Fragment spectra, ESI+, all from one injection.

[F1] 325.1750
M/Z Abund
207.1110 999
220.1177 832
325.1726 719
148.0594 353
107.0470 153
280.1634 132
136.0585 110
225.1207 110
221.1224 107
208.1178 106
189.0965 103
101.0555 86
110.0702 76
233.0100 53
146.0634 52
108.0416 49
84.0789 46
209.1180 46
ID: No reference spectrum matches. Tentative formulas, best first: C16H25N2O5+ (score 0.36, explains 89%). Elutes at 104 s.

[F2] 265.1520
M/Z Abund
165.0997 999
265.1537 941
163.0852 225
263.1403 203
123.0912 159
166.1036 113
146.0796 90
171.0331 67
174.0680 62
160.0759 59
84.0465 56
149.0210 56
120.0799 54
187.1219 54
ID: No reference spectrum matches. Tentative formulas, best first: C14H21N2O3+ (score 0.27, explains 67%). Low-mass fragments fit 146.0796 C6H12NO3+, 123.0912 C7H11N2+. Elutes at 46 s.

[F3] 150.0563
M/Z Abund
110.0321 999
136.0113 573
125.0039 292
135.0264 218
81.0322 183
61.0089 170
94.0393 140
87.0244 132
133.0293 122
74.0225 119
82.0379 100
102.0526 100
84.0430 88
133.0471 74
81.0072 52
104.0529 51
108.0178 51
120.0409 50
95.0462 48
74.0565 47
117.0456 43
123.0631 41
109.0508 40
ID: Composition C5H12NO2S+; not identified further. This scan alone may not settle the call. Some main peaks are unassigned, so the spectrum may be mixed. Elutes at 19 s.

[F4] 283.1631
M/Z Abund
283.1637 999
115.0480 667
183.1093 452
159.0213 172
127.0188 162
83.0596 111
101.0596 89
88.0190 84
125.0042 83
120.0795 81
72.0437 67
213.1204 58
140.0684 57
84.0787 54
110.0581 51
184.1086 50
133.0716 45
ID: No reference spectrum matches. Tentative formulas, best first: C14H23N2O4+ (score 0.33, explains 80%). Low-mass fragments fit 84.0787 C5H10N+, 72.0437 C3H6NO+. Elutes at 49 s.

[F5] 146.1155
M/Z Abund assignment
87.0421 999 C4H7O2+
84.0781 592 C5H10N+
84.0427 404 C4H6NO+
146.1160 391 precursor
86.0935 218
113.0288 94
85.0815 73
85.0262 51
144.0994 50
112.0203 47
69.0674 45 C5H9+
60.0826 41
ID: [M]+ of C7H16NO2; best candidate, uncertain: Acetylcholine, CC(=O)OCC[N+](C)(C)C. Elutes at 14 s.
Ranked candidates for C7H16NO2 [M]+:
Acetylcholine, CC(=O)OCC[N+](C)(C)C 54%
Deoxycarnitine, C[N+](C)(C)CCCC(=O)O 9%
something else 37%

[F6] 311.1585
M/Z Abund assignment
311.1581 999 precursor
211.1059 345 C10H15N2O3+
193.0947 283 C10H13N2O2+
309.1789 204
209.1257 181 C11H17N2O2+
293.1502 114
112.0361 102
101.0573 52 C5H9O2+
212.1104 49
111.0558 39 C5H7N2O+
212.0897 34 C10H14NO4+
210.1264 29
175.0845 28 C10H11N2O+
109.0755 25 C6H9N2+
83.0477 23 C5H7O+
176.0883 21 C7H14NO4+
149.0690 20 C8H9N2O+
236.0899 20 C12H14NO4+
194.0971 18
208.0934 16 C11H14NO3+
147.0710 16
165.0971 15
159.0889 15 C10H11N2+
ID: Tentative composition C15H23N2O5+. Elutes at 152 s.

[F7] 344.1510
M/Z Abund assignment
270.0767 999 C12H16NO4S+
224.0720 292 C11H14NO2S+
180.0452 204 C9H10NOS+
181.0569 126
271.0790 107
152.0527 80
86.0947 77 C5H12N+
147.0656 65
163.0233 59
149.0824 55
146.0560 50
219.0851 47
311.1056 45
246.0493 44
139.0180 43
283.1044 43
195.0816 42 C11H15OS+
183.0472 41 C9H11O2S+
ID: Tentative composition C16H26NO5S+. Elutes at 146 s.

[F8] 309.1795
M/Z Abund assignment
309.1791 999 precursor
209.1268 739 C11H17N2O2+
147.0895 166 C9H11N2+
101.0576 94 C5H9O2+
210.1298 68
191.1160 59 C11H15N2O+
193.0951 45 C10H13N2O2+
211.1032 38 C10H15N2O3+
262.1898 30
307.1615 30
135.0909 30 C8H11N2+
ID: Tentative composition C16H25N2O4+. The call may need more than this one scan. Elutes at 154 s.

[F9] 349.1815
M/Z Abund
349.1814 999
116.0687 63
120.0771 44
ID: Tentative composition C14H30NaO8+. Another ion of the same compound would help confirm this. Elutes at 153 s.

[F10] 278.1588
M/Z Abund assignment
278.1593 999 precursor
206.1018 601 C8H16NO5+
148.0591 501 C5H10NO4+
214.1427 183 C11H20NO3+
176.0906 150 C7H14NO4+
242.1370 126 C12H20NO4+
145.0724 125
138.0517 125
120.0790 91 C8H10N+
204.0860 90 C8H14NO5+
260.1470 86 C12H22NO5+
220.1215 81
202.1052 75 C9H16NO4+
232.0801 71
144.0644 65 C6H10NO3+
84.0439 64 C4H6NO+
136.0609 61 C4H10NO4+
133.0313 60
168.0648 56
96.0421 55 C5H6NO+
149.0638 54
194.0982 49 C7H16NO5+
207.1022 47
98.0928 44
202.0751 43
232.1536 43 C11H22NO4+
196.1293 42 C11H18NO2+
84.0800 41 C5H10N+
126.0529 40 C6H8NO2+
156.0982 39
173.1267 37
214.0714 37
232.1042 37
130.0631 36 C9H8N+
128.1074 35 C7H14NO+
152.0685 35 C8H10NO2+
ID: C12H24NO6+; most likely C12H23NO6 as [M+H]+. No structure assigned. This scan alone may not settle the call. Elutes at 26 s.

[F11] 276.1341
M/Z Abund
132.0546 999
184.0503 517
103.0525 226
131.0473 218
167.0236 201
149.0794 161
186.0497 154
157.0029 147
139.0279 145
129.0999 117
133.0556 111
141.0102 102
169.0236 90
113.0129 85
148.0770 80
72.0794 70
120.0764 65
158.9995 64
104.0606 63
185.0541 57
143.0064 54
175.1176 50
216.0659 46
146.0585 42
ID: Probably not a sample metabolite as such: calcium adduct ion, CaC10H24N2O4+. Elutes at 46 s.

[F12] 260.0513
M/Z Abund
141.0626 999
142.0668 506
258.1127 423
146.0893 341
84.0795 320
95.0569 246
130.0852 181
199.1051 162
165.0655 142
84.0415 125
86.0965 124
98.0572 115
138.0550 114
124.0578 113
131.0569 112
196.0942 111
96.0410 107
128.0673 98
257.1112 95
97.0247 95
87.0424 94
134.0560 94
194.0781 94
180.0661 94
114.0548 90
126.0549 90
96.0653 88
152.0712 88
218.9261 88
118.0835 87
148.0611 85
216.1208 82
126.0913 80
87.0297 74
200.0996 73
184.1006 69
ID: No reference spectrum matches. No formula scored well. Low-mass fragments fit 118.0835 C5H12NO2+, 114.0548 C5H8NO2+, 87.0424 C4H7O2+. Elutes at 16 s.

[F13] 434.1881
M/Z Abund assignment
434.1879 999 precursor
169.0957 559 C8H13N2O2+
201.0685 546
323.1552 304 C12H27N4O2S2+
127.0846 198 C6H11N2O+
416.1766 180 C17H30N5O3S2+
392.1796 173
306.1296 149 C12H24N3O2S2+
289.1670 147 C12H25N4O2S+
257.1958 141 C12H25N4O2+
267.1773 118
240.1676 109 C12H22N3O2+
170.0965 100
189.0028 100 C7H9O2S2+
84.0769 92
170.9943 90 C4H3N4O2S+
393.1779 88
417.1710 87
203.0681 76 C12H11O3+
375.1427 74
272.1402 72 C12H22N3O2S+
151.0825 71
235.0557 71
303.0392 70
183.1115 68 C9H15N2O2+
304.1107 62
202.0683 59
301.1638 57
215.0815 57
257.1403 57 C11H21N4OS+
198.1591 56 C10H20N3O+
171.1096 51
112.1074 51
129.1027 49 C6H13N2O+
159.0553 47
166.0833 46
ID: C17H32N5O4S2+; most likely C17H31N5O4S2 as [M+H]+. No structure assigned. This scan alone may not settle the call. Elutes at 26 s.

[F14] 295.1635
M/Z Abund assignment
295.1643 999 precursor
195.1106 854 C10H15N2O2+
133.0742 237 C8H9N2+
177.1019 118 C10H13N2O+
101.0569 73 C5H9O2+
197.1237 68
196.1144 66
83.0477 53 C5H7O+
95.0584 46 C5H7N2+
ID: Tentative composition C15H23N2O4+. Elutes at 127 s.

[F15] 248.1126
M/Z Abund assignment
248.1121 999 precursor
215.0787 837
230.1021 718 C11H12N5O+
217.0948 478
202.0714 467 C9H8N5O+
214.0711 269 C10H8N5O+
216.0858 199 C10H10N5O+
218.0988 179
203.0751 137
228.0676 101
231.1068 86
125.0260 64
187.0836 60
189.0632 55 C10H9N2O2+
144.0428 53 C9H6NO+
ID: Tentative composition C11H14N5O2+. This scan alone may not settle the call. Elutes at 55 s.
Ranked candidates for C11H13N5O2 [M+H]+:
CC(CO)c1cn2c3nc[nH]c3c(=O)n(C)c2n1 (in silico) 11%
something else 89%

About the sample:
Source: Homo sapiens
Mass spectrometer: maXis
Preparation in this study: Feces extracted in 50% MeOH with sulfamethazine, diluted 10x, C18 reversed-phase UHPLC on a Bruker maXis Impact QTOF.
Material: feces
Treatment: no buffer
Method: C18 RP-UHPLC, Bruker maXis Impact
Clinical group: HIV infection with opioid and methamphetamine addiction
Extract: 50% methanol
Data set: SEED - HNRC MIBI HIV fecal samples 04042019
Tags: CMI, SEED, HIV, fecal, Human
